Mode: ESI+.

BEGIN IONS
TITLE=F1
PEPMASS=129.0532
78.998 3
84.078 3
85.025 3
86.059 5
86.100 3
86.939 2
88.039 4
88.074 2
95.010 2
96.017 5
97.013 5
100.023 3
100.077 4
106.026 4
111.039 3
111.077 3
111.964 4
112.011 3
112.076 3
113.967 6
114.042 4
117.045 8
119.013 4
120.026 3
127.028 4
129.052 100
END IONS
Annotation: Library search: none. No confident formula. By mass alone: 88.039 C3H6NO2+. RT = 0.6 min

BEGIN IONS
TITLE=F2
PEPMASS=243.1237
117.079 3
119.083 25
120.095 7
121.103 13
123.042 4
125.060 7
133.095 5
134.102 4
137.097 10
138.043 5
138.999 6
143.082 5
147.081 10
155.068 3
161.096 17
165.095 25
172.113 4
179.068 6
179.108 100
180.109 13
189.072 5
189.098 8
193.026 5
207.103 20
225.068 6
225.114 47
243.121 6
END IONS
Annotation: Tentative composition C12H19O5+. Another ion of the same compound would help confirm this. RT = 2.7 min

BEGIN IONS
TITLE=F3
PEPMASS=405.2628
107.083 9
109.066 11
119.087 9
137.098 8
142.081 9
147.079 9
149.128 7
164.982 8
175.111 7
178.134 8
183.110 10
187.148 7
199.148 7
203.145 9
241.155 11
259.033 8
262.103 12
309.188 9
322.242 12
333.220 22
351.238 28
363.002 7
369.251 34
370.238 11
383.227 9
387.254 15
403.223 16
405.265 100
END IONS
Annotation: Composition C24H37O5+; not identified further. RT = 3.7 min

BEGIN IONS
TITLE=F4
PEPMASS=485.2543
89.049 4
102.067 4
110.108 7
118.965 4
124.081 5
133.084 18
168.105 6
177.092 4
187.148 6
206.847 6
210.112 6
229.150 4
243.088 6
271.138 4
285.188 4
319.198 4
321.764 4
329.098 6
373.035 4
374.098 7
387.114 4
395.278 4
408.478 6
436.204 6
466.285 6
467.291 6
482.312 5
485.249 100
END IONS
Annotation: Tentative composition C26H38NaO7+. Another ion of the same compound would help confirm this. RT = 4.0 min

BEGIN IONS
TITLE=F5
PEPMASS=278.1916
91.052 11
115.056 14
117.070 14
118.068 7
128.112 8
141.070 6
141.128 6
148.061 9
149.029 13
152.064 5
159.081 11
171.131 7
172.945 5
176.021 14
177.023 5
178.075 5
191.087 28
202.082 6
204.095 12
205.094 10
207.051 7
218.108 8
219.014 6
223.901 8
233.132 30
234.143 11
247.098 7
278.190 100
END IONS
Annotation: Tentative composition C20H24N+. RT = 4.2 min

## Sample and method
Source: Homo sapiens
MS platform: maXis
Preparation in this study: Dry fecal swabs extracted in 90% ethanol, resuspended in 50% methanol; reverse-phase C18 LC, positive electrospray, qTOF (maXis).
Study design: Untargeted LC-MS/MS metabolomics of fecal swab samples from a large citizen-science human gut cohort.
Material: feces
Clinical group: unhealthy (not otherwise specified)
Extract: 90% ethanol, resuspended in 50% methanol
Data set: AmericanGut3K dataset
Keywords: Fecal
Accession: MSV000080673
